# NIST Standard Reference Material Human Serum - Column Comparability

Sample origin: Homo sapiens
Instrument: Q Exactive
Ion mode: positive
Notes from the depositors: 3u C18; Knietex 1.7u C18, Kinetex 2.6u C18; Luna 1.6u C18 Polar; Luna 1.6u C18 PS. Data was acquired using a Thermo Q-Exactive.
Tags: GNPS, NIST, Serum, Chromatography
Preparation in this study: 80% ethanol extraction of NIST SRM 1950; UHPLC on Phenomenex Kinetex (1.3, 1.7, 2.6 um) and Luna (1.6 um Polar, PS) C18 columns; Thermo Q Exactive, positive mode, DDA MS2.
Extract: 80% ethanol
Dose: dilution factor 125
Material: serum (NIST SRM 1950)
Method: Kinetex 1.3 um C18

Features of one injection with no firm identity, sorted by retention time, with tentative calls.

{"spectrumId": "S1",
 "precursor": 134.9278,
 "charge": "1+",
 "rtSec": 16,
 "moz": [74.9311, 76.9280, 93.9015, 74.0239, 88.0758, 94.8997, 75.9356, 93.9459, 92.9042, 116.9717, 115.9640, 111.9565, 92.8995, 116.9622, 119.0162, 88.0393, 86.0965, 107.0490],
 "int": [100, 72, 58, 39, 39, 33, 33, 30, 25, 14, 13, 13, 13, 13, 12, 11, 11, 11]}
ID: Reads as inorganic or metal-containing ion. (p = 0.80)

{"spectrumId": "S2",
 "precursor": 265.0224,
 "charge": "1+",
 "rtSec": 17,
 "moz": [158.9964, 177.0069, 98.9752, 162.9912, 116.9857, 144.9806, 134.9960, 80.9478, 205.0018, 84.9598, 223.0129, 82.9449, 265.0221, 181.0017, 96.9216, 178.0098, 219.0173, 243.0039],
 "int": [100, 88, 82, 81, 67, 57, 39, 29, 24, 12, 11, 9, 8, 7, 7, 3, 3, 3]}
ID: Reads as calcium adduct ion (CaC7H13O8+). (p = 0.92)

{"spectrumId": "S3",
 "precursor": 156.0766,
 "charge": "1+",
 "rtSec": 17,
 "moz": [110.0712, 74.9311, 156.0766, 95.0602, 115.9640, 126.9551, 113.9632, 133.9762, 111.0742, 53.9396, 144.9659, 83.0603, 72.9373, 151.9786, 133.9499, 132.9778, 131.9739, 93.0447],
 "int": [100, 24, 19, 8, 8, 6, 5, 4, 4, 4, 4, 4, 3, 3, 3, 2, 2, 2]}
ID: C6H10N3O2+; most likely C6H9N3O2 as [M+H]+. No structure assigned. This scan alone may not settle the call. (p = 0.78).
Possible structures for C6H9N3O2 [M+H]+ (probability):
15% histidine, NC(Cc1c[nH]cn1)C(=O)O
5% Cc1ncc(N)n1CC(=O)O (in silico)
3% 3-Imidazolyl-alanine, NC(Cc1ncc[nH]1)C(=O)O
77% none of these
Assigned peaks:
156.0766 C6H10N3O2+ precursor
110.0712 C5H8N3+ loss of CH2O2
95.0602 C5H7N2+ loss of CH3NO2

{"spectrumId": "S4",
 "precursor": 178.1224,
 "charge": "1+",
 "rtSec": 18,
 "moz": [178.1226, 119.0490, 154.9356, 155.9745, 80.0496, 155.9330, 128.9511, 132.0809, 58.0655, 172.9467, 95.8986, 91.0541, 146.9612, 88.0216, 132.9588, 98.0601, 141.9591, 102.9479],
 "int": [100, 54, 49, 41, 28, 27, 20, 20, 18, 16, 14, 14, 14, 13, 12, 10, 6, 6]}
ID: Tentative composition C11H16NO+.

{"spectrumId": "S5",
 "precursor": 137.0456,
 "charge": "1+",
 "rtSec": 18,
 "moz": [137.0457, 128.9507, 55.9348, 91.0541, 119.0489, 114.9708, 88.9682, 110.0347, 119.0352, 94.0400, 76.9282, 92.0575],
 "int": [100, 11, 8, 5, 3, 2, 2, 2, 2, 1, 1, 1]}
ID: The ion is C5H5N4O+. This scan alone may not settle the call.

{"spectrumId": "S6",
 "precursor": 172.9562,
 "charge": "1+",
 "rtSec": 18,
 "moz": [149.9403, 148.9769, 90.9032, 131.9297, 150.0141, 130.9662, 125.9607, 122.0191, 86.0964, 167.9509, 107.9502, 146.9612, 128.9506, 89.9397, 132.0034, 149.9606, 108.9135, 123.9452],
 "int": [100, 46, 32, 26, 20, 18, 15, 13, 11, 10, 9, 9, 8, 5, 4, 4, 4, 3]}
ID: Reads as inorganic or metal-containing ion. (p = 0.80)

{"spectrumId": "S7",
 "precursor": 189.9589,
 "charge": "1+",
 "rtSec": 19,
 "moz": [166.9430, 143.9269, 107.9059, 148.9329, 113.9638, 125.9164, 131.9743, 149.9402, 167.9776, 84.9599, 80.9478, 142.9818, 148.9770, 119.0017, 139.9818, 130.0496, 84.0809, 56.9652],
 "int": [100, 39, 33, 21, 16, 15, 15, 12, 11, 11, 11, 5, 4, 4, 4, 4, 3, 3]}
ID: Reads as inorganic or metal-containing ion. (p = 0.80)

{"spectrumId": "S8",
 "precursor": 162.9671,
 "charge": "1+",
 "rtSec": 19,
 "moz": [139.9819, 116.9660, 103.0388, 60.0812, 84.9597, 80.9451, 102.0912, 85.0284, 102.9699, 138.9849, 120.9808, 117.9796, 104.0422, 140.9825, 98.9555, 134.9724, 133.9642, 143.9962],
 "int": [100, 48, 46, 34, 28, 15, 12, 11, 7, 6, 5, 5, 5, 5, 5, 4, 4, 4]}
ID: Reads as inorganic or metal-containing ion. (p = 0.80)

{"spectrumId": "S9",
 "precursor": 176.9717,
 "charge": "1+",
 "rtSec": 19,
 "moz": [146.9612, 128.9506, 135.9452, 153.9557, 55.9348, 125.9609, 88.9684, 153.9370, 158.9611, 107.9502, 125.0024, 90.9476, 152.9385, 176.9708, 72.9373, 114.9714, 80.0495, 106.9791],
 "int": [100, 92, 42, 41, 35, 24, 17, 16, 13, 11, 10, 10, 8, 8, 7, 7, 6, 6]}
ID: Reads as inorganic or metal-containing ion. (p = 0.80)

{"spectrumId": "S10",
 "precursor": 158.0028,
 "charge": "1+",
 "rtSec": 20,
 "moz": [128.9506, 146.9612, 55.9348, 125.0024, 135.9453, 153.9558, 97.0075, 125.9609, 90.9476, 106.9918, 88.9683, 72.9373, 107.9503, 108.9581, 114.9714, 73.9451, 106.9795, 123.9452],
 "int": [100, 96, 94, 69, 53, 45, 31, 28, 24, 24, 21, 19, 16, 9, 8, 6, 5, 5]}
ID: Reads as inorganic or metal-containing ion. (p = 0.80)

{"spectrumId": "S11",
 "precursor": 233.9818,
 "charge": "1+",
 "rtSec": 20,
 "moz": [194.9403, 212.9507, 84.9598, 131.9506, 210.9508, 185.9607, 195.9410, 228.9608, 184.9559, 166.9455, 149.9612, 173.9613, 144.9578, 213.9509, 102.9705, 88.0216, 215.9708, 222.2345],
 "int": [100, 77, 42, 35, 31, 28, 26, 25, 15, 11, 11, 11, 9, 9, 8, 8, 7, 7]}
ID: Reads as inorganic or metal-containing ion. (p = 0.80)

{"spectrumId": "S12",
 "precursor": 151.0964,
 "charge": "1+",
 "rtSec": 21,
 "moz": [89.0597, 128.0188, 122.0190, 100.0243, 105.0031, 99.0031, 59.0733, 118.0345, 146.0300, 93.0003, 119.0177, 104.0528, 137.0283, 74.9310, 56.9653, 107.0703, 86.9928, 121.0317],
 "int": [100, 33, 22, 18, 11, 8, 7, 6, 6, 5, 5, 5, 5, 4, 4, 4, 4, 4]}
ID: Likely Triethylene glycol, OCCOCCOCCO (C6H14O4, [M+H]+). (p = 0.77).
Possible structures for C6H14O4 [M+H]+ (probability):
77% Triethylene glycol, OCCOCCOCCO
23% none of these
Assigned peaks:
107.0703 C4H11O3+ loss of C2H4O
89.0597 C4H9O2+ loss of C2H6O2

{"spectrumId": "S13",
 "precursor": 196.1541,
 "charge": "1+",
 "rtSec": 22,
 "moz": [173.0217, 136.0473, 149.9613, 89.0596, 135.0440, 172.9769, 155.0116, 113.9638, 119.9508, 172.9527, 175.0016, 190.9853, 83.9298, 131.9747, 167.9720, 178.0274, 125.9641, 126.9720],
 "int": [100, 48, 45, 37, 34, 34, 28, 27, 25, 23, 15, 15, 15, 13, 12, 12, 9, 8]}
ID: Tentative composition C8H22NO4+. This scan alone may not settle the call. Much of the strong signal is not assigned to this ion.

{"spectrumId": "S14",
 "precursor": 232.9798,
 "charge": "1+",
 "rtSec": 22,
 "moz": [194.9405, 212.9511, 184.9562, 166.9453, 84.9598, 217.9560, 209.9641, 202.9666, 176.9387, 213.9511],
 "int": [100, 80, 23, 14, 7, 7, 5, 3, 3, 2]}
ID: Reads as inorganic or metal-containing ion. (p = 0.80)

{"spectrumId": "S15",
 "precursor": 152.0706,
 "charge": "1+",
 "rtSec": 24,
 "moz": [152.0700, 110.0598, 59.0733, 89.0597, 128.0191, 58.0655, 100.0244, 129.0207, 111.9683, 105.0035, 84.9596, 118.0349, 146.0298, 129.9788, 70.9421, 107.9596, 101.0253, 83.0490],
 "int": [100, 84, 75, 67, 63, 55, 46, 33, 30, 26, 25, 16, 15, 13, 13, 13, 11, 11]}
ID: Tentatively Acetaminophen, CC(=O)Nc1ccc(O)cc1 (C8H9NO2, [M+H]+).

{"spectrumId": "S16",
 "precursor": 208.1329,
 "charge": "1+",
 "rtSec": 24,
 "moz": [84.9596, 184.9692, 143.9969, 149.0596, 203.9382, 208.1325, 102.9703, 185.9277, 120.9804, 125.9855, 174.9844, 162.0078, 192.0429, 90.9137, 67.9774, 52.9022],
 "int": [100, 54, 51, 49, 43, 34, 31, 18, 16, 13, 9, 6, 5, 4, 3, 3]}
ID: Tentative composition C12H18NO2+. Much of the strong signal is not assigned to this ion.

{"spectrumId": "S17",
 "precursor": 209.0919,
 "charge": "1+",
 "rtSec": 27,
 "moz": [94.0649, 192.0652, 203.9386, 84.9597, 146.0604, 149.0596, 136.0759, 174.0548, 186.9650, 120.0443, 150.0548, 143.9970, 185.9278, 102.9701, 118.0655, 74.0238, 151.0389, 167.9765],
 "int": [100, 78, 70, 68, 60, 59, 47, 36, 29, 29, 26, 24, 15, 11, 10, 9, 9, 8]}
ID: Likely Kynurenine, Nc1ccccc1C(=O)CC(N)C(=O)O (C10H12N2O3, [M+H]+). Likely class: Organooxygen compounds. (p = 0.72).
Possible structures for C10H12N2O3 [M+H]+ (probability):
72% Kynurenine, Nc1ccccc1C(=O)CC(N)C(=O)O
28% none of these
Assigned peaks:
192.0652 C10H10NO3+ loss of NH3
174.0548 C10H8NO2+ loss of H2O + NH3
151.0389 C8H7O3+ loss of C2H6N2
150.0548 C8H8NO2+ loss of C2H5NO
149.0596 C9H9O2+ loss of CH4N2O
146.0604 C9H8NO+ loss of CH5NO2
136.0759 C8H10NO+ loss of C2H3NO2
120.0443 C7H6NO+ loss of C3H7NO2
118.0655 C8H8N+ loss of C2H5NO3
94.0649 C6H8N+
74.0238 C2H4NO2+

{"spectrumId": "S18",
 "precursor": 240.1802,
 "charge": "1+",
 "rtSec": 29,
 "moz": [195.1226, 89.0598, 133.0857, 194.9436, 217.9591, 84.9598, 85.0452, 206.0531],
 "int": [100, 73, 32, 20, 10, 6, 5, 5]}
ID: C10H26NO5+; most likely C10H22O5 as [M+NH4]+. No structure assigned. Likely class: Organooxygen compounds. (p = 0.77).
Possible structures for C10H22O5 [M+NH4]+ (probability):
48% 3,6,9,12-Tetraoxatetradecan-1-ol, CCOCCOCCOCCOCCO
52% none of these
Assigned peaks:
195.1226 C8H19O5+ loss of C2H7N
89.0598 C4H9O2+

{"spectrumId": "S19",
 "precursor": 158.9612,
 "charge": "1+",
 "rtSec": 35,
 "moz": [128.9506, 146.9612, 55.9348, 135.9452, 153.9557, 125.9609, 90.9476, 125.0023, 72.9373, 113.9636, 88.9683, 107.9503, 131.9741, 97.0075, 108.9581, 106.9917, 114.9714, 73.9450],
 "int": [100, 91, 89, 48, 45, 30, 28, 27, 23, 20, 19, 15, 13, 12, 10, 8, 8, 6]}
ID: Reads as inorganic or metal-containing ion. (p = 0.80)

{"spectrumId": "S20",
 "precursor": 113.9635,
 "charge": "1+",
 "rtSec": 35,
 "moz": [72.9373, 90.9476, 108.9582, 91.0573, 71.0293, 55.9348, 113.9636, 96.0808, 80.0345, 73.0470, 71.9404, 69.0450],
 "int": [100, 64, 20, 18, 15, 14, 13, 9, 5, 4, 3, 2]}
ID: Reads as iron adduct ion (FeC2H4NO+). (p = 0.97)

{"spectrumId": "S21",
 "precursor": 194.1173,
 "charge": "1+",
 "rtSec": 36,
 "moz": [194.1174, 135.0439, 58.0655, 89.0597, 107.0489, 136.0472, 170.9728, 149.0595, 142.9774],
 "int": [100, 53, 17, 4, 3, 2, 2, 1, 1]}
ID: Tentatively (4-carboxyphenyl)methyl-trimethylazanium, C[N+](C)(C)Cc1ccc(C(=O)O)cc1 or a related isomer (C11H16NO2, [M]+). (p = 0.52).
Possible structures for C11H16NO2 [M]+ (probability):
35% (4-carboxyphenyl)methyl-trimethylazanium, C[N+](C)(C)Cc1ccc(C(=O)O)cc1
6% (3-carboxyphenyl)methyl-trimethylazanium, C[N+](C)(C)Cc1cccc(C(=O)O)c1
59% none of these
Assigned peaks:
194.1174 C11H16NO2+ precursor
135.0439 C8H7O2+ loss of C3H9N
107.0489 C7H7O+ loss of C4H9NO
58.0655 C3H8N+

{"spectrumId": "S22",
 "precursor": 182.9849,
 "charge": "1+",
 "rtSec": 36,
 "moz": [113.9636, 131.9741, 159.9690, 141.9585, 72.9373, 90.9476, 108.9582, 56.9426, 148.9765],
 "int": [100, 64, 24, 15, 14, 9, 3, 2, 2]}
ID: Reads as inorganic or metal-containing ion. (p = 0.80)

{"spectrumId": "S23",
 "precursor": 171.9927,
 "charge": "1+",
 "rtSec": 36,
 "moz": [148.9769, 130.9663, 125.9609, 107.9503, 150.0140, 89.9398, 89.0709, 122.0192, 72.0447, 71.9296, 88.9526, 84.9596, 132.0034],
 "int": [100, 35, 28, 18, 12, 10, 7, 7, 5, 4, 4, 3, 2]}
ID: Reads as inorganic or metal-containing ion. (p = 0.80)

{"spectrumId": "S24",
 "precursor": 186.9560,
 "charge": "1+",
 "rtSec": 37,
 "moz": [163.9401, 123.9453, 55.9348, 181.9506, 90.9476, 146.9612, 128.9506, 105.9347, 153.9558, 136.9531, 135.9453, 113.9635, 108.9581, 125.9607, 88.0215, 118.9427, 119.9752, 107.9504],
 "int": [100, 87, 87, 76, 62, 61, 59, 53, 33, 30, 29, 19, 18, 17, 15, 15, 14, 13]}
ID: Reads as inorganic or metal-containing ion. (p = 0.80)

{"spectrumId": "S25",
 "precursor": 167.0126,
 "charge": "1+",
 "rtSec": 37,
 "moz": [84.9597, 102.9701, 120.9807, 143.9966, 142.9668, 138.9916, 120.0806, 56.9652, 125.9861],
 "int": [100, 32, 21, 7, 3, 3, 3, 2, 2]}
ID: Reads as inorganic or metal-containing ion. (p = 0.80)
